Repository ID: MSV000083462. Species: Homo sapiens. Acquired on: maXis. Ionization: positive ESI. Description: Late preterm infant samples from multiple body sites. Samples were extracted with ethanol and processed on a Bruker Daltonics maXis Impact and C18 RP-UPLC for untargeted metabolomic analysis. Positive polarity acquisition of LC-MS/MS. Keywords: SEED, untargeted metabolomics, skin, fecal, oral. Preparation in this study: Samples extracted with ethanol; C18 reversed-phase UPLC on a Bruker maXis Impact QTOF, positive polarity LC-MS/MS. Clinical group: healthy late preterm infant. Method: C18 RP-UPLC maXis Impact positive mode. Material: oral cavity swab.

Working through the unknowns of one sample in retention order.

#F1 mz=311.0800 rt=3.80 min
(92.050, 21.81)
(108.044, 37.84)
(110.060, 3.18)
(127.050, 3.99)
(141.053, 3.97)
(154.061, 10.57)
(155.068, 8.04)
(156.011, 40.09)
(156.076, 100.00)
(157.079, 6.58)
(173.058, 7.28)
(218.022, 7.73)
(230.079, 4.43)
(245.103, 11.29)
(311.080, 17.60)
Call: Likely Sulfadimethoxine, COc1cc(NS(=O)(=O)c2ccc(N)cc2)nc(OC)n1 (C12H14N4O4S, [M+H]+). Likely class: Benzene and substituted derivatives.
Chance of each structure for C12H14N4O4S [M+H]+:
- Sulfadimethoxine, COc1cc(NS(=O)(=O)c2ccc(N)cc2)nc(OC)n1, p=0.79
- sulphamoprine, COc1cc(OC)nc(NS(=O)(=O)c2ccc(N)cc2)n1, p=0.09
- Sulfadoxine, COc1ncnc(NS(=O)(=O)c2ccc(N)cc2)c1OC, p=0.05
- none of these, p=0.07
Peaks:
- m/z 92.050 C6H6N+ (piece *c1ccc(N)cc1)
- m/z 108.044 C6H6NO+
- m/z 154.061 C6H8N3O2+ (piece *Nc1cc(OC)nc(OC)n1)
- m/z 156.011 C6H6NO2S+ (piece *S(=O)(=O)c1ccc(N)cc1)
- m/z 156.076 C6H10N3O2+ (piece *Nc1cc(OC)nc(OC)n1)
- m/z 173.058 C6H9N2O4+
- m/z 245.103 C12H13N4O2+
- m/z 311.080 C12H15N4O4S+ (precursor)

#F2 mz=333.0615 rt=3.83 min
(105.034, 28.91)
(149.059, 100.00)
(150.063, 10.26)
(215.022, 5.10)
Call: Likely Sulfadimethoxine, COc1cc(NS(=O)(=O)c2ccc(N)cc2)nc(OC)n1 (C12H14N4O4S, [M+Na]+). Likely class: Benzene and substituted derivatives. Another ion of the same compound would help confirm this.
Peaks:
- m/z 105.034 C7H5O+

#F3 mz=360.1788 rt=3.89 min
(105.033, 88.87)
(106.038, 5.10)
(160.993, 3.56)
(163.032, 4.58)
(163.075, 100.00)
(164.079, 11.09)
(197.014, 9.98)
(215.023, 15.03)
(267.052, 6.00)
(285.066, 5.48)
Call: Tentatively Di(propylene glycol) dibenzoate, CC(COCC(C)OC(=O)c1ccccc1)OC(=O)c1ccccc1 (C20H22O5, [M+NH4]+). Likely class: Benzene and substituted derivatives.
Chance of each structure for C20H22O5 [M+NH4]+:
- Di(propylene glycol) dibenzoate, CC(COCC(C)OC(=O)c1ccccc1)OC(=O)c1ccccc1, p=0.62
- 2-(2-benzoyloxypropoxy)propyl benzoate, CC(COC(=O)c1ccccc1)OCC(C)OC(=O)c1ccccc1, p=0.14
- 2-(1-benzoyloxypropan-2-yloxy)propyl benzoate, CC(COC(=O)c1ccccc1)OC(C)COC(=O)c1ccccc1, p=0.06
- 3-(3-benzoyloxypropoxy)propyl benzoate, O=C(OCCCOCCCOC(=O)c1ccccc1)c1ccccc1, p=0.04
- none of these, p=0.14
Peaks:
- m/z 105.033 C7H5O+
- m/z 163.075 C10H11O2+

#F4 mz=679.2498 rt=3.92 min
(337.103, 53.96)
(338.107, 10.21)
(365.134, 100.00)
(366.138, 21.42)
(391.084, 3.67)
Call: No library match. Formula candidates: C29H43O18+, score 0.14.

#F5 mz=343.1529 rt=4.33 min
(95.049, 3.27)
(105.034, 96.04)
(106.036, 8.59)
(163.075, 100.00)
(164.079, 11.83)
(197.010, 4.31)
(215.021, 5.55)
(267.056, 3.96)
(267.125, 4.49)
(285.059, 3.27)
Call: Tentatively Di(propylene glycol) dibenzoate, CC(COCC(C)OC(=O)c1ccccc1)OC(=O)c1ccccc1 (C20H22O5, [M+H]+). Likely class: Benzene and substituted derivatives.
Chance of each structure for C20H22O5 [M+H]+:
- Di(propylene glycol) dibenzoate, CC(COCC(C)OC(=O)c1ccccc1)OC(=O)c1ccccc1, p=0.60
- 2-(2-benzoyloxypropoxy)propyl benzoate, CC(COC(=O)c1ccccc1)OCC(C)OC(=O)c1ccccc1, p=0.11
- 3-(3-benzoyloxypropoxy)propyl benzoate, O=C(OCCCOCCCOC(=O)c1ccccc1)c1ccccc1, p=0.10
- 2-(1-benzoyloxypropan-2-yloxy)propyl benzoate, CC(COC(=O)c1ccccc1)OC(C)COC(=O)c1ccccc1, p=0.09
- none of these, p=0.10
Peaks:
- m/z 105.034 C7H5O+
- m/z 163.075 C10H11O2+
- m/z 267.125 C14H19O5+

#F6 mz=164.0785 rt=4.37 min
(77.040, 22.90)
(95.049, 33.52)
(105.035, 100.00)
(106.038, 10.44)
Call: Composition C10H11O2+; not identified further. The selected precursor is its M+1 isotope peak.

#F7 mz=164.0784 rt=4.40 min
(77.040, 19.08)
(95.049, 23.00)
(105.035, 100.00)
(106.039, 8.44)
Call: Composition C10H11O2+; not identified further. The selected precursor is its M+1 isotope peak.

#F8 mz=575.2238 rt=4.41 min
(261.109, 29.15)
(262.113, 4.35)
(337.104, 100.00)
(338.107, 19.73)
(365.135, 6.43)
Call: Tentative composition C31H36NaO9+.
Peaks:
- m/z 261.109 C13H18NaO4+

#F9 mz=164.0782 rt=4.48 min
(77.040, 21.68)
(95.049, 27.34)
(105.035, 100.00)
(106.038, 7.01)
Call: Composition C10H11O2+; not identified further. The selected precursor is its M+1 isotope peak.

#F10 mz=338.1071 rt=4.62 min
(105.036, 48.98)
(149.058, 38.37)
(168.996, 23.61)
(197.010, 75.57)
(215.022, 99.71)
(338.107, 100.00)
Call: Tentative composition C18H18NaO5+. The selected precursor is its M+1 isotope peak.

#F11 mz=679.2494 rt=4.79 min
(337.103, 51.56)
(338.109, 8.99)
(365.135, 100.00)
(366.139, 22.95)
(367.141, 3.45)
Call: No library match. Formula candidates: C29H43O18+, score 0.19.

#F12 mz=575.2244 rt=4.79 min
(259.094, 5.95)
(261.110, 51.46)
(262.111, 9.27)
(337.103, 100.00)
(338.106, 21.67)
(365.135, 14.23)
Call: Tentative composition C31H36NaO9+.
Peaks:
- m/z 259.094 C13H16NaO4+
- m/z 337.103 C18H18NaO5+

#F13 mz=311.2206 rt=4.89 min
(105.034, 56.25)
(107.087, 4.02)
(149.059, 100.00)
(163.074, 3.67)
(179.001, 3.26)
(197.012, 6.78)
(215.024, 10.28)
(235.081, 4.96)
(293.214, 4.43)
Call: Likely formula C18H30O4 ([M+H]+, ion C18H31O4+).
Peaks:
- m/z 105.034 C7H5O+
- m/z 107.087 C8H11+
- m/z 149.059 C9H9O2+
- m/z 293.214 C18H29O3+

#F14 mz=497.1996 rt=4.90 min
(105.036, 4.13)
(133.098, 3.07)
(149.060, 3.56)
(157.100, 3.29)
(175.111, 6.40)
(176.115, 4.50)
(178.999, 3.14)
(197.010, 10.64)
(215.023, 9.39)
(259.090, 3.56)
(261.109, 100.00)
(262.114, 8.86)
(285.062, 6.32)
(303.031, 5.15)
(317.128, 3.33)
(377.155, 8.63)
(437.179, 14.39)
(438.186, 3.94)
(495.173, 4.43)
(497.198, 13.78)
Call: Likely formula C22H34O11 ([M+Na]+, ion C22H34NaO11+). This scan alone may not settle the call.
Peaks:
- m/z 197.010 C8H5O6+
- m/z 261.109 C13H18NaO4+
- m/z 285.062 C12H13O8+
- m/z 303.031 C9H12NaO10+
- m/z 377.155 C18H26NaO7+
- m/z 437.179 C20H30NaO9+
- m/z 497.198 C22H34NaO11+ (precursor)

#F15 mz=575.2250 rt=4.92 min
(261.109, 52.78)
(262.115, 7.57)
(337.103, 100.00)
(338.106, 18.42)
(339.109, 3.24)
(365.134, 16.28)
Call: Tentative composition C31H36NaO9+.
Peaks:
- m/z 261.109 C13H18NaO4+
- m/z 337.103 C18H18NaO5+
- m/z 365.134 C20H22NaO5+

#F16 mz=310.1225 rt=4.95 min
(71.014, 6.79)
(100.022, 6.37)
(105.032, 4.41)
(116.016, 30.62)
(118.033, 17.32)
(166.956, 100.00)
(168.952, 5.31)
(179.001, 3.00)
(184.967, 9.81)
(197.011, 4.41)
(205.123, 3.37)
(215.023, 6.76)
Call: Tentative composition C12H25NO4PS+.
Chance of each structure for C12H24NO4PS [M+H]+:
- CCCCOP(=O)(OCCCC)SC=CC(=O)NC (in silico), p=0.13
- none of these, p=0.87
Peaks:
- m/z 100.022 C4H6NS+
- m/z 105.032 C7H5O+
- m/z 116.016 C4H6NOS+
- m/z 118.033 C4H8NOS+
- m/z 166.956 C3H4O4PS+

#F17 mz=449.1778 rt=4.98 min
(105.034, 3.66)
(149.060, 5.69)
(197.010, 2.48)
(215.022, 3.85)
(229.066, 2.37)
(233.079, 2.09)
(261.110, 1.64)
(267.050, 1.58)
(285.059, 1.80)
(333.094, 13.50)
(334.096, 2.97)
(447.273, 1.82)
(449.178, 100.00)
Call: Tentative composition C21H30NaO9+.
Peaks:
- m/z 105.034 C7H5O+
- m/z 149.060 C9H9O2+
- m/z 197.010 C8H5O6+
- m/z 333.094 C15H18NaO7+
- m/z 449.178 C21H30NaO9+ (precursor)

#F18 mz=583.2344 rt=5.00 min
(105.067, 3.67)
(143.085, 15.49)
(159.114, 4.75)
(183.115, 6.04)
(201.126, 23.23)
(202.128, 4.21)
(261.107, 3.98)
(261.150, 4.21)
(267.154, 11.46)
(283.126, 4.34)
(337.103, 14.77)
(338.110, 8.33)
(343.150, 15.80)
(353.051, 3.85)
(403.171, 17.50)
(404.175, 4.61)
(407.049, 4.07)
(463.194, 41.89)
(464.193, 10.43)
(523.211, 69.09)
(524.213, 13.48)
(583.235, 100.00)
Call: Likely formula C26H40O13 ([M+Na]+, ion C26H40NaO13+).
Peaks:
- m/z 343.150 C18H24NaO5+
- m/z 353.051 C13H14NaO10+
- m/z 403.171 C20H28NaO7+
- m/z 523.211 C24H36NaO11+
- m/z 583.235 C26H40NaO13+ (precursor)

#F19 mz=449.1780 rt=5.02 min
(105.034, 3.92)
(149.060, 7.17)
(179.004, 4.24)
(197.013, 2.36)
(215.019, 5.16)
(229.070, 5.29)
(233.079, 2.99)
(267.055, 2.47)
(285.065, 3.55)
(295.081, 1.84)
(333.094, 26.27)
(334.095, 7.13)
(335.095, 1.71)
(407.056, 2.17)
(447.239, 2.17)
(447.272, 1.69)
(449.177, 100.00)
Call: Tentative composition C21H30NaO9+. This scan alone may not settle the call.
Peaks:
- m/z 105.034 C7H5O+
- m/z 149.060 C9H9O2+
- m/z 333.094 C15H18NaO7+
- m/z 449.177 C21H30NaO9+ (precursor)

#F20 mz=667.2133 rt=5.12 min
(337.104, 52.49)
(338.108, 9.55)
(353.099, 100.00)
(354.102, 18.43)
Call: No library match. Formula candidates: C27H39O19+, score 0.14.

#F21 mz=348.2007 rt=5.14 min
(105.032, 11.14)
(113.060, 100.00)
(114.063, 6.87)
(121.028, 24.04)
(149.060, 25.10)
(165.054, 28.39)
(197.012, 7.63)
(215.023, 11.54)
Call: Likely Tetraethylene glycol dimethacrylate, C=C(C)C(=O)OCCOCCOCCOCCOC(=O)C(=C)C (C16H26O7, [M+NH4]+).
Chance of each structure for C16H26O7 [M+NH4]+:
- Tetraethylene glycol dimethacrylate, C=C(C)C(=O)OCCOCCOCCOCCOC(=O)C(=C)C, p=0.76
- none of these, p=0.24
Peaks:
- m/z 105.032 C7H5O+
- m/z 113.060 C6H9O2+ (piece *CCOC(=O)C(=C)C)
- m/z 121.028 C7H5O2+
- m/z 149.060 C9H9O2+
- m/z 165.054 C9H9O3+

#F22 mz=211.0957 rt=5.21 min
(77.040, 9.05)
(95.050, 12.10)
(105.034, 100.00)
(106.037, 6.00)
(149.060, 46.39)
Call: Likely 2-(2-Hydroxyethoxy)ethyl benzoate, O=C(OCCOCCO)c1ccccc1 (C11H14O4, [M+H]+). Likely class: Benzene and substituted derivatives.
Chance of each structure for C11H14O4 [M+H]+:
- 2-(2-Hydroxyethoxy)ethyl benzoate, O=C(OCCOCCO)c1ccccc1, p=0.75
- none of these, p=0.25
Peaks:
- m/z 77.040 C6H5+ phenyl
- m/z 95.050 C6H7O+
- m/z 105.034 C7H5O+ benzoyl
- m/z 149.060 C9H9O2+ (piece *CCOC(=O)c1ccccc1)
